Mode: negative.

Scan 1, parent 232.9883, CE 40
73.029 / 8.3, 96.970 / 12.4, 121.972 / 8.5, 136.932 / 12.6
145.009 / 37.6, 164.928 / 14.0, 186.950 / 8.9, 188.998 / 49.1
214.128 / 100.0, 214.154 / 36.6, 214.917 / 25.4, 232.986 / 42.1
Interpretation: Neutral losses: CO2 to 188.998. The spectrum may be mixed. RT = 2.6 min

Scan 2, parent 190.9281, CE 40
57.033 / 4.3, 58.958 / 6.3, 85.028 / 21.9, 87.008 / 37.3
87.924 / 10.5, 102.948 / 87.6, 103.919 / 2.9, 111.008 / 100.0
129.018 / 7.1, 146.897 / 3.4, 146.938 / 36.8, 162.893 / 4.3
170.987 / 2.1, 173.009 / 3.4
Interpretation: Reads as inorganic or metal-containing ion. Confidence 0.80. The spectrum may be mixed. RT = 2.7 min

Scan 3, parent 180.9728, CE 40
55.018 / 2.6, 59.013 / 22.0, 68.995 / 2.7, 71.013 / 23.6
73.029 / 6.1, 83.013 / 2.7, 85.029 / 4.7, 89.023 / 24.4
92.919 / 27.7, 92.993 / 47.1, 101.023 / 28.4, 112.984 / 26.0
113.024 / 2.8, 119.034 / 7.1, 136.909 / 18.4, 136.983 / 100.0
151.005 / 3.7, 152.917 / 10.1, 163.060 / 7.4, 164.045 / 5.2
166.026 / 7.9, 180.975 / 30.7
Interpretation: Reads as inorganic or metal-containing ion. Confidence 0.80. The spectrum may be mixed. RT = 2.7 min

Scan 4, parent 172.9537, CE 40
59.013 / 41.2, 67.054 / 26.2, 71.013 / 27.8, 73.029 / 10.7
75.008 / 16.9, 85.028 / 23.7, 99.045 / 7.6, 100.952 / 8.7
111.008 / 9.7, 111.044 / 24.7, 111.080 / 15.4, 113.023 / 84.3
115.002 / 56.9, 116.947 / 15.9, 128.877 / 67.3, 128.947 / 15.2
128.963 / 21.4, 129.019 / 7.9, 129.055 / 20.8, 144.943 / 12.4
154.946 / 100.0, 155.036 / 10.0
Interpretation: No confident match or formula. The spectrum may be mixed. RT = 2.7 min

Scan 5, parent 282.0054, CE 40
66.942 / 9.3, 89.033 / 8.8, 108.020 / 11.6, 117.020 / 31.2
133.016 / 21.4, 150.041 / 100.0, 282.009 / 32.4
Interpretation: Ion formula C9H9NNaO6S-; adduct and structure open. Another ion of the same compound would help confirm this. The spectrum may be mixed. RT = 2.6 min

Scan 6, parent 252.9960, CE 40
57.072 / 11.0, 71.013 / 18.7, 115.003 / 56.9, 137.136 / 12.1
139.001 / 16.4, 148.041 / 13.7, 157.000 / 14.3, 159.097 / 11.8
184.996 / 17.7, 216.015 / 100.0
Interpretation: Unknown. The spectrum may be mixed. RT = 2.7 min

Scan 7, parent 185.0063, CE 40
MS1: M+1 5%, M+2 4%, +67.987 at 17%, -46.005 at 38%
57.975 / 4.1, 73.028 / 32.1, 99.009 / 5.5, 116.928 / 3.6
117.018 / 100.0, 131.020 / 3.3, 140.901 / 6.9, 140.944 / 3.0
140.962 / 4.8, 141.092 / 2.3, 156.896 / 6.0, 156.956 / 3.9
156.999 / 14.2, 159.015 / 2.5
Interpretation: No annotation. RT = 2.7 min

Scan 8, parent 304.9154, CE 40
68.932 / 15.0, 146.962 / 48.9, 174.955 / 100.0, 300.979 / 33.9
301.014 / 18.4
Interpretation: Reads as inorganic or metal-containing ion. Confidence 0.65. RT = 2.7 min

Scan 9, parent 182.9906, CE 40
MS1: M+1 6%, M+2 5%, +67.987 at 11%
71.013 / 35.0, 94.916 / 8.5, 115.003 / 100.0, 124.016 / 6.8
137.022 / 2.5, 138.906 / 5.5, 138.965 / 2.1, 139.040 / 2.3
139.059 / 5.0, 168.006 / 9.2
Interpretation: Unassigned. RT = 2.7 min

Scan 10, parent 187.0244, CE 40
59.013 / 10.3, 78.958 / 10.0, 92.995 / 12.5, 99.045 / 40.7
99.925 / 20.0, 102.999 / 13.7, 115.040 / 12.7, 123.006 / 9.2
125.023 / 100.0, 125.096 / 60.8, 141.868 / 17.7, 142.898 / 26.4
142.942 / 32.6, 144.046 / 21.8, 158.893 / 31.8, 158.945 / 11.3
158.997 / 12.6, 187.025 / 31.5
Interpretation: Ion formula probably C7H7O6-. Another ion of the same compound would help confirm this. The spectrum may be mixed. RT = 2.7 min

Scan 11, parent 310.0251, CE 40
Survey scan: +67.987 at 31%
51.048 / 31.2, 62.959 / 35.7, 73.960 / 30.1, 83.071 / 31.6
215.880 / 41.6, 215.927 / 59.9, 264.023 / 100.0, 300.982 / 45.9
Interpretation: Reads as inorganic or metal-containing ion. Confidence 0.65. RT = 2.6 min

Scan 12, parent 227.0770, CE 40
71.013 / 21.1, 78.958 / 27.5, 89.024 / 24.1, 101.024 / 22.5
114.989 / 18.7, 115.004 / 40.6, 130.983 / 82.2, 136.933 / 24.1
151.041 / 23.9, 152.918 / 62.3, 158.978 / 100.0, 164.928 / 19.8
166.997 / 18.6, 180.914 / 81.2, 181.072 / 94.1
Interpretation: Ion formula C7H15O8-; adduct and structure open. This scan alone may not settle the call. Some main peaks are unassigned, so the spectrum may be mixed. The spectrum may be mixed. RT = 2.7 min

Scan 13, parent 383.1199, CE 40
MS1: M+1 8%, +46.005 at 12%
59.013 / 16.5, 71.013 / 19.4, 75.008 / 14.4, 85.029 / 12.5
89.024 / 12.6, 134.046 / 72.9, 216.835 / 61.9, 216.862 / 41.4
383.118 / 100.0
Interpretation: Ion formula probably C14H23O12-. This scan alone may not settle the call. Some main peaks are unassigned, so the spectrum may be mixed. RT = 2.7 min

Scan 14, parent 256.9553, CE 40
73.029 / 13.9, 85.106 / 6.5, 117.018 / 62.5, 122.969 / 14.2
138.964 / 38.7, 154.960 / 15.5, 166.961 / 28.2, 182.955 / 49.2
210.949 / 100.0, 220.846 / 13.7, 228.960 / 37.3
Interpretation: Reads as inorganic or metal-containing ion. Confidence 0.80. The spectrum may be mixed. RT = 2.7 min

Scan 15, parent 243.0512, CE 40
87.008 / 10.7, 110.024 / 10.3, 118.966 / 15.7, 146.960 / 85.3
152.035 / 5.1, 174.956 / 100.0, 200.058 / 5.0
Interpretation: Reads as inorganic or metal-containing ion. Confidence 0.80. The spectrum may be mixed. RT = 2.7 min

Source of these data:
Organism: Triticum aestivum
MS platform: Thermo Q Exactive HF-X Orbitrap
Run details: strain: Zhengmai 7698; material: grain; method: negative polarity, C18; extract: 80% methanol; chromatography: Reversed phase; Thermo Hypersil GOLD C18 (100 x 2.1mm, 1.9um); sample source: wheat grains
Project: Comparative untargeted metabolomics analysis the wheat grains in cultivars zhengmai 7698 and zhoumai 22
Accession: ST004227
